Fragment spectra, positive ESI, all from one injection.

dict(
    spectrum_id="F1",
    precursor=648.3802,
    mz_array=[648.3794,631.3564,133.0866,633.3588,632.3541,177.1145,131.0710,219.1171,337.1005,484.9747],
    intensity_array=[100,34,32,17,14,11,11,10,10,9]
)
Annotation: Precursor loses NH3 to 631.3564. Tentative formulas, best first: C32H55N3NaO9+ (score 0.15, explains 74%). RT = 3.0 min

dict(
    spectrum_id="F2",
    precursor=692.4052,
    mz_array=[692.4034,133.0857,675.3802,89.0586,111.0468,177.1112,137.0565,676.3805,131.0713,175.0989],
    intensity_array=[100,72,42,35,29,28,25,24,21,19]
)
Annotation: Precursor loses NH3 to 675.3802. Fragments with one fitting formula: 89.0586 C4H9O2+. Possible markers: 89.0586 (polyethylene glycol unit). RT = 3.0 min

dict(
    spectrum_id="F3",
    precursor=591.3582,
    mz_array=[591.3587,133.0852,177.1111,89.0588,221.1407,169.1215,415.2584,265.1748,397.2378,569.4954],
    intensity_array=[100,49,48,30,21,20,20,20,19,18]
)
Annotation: Ion formula probably C26H55O14+. This scan alone may not settle the call. RT = 3.0 min

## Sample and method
Study organism: Homo sapiens
MS platform: maXis
Sample metadata: method: UPLC-Q-TOF maXis positive mode; material: personal beauty product
Project: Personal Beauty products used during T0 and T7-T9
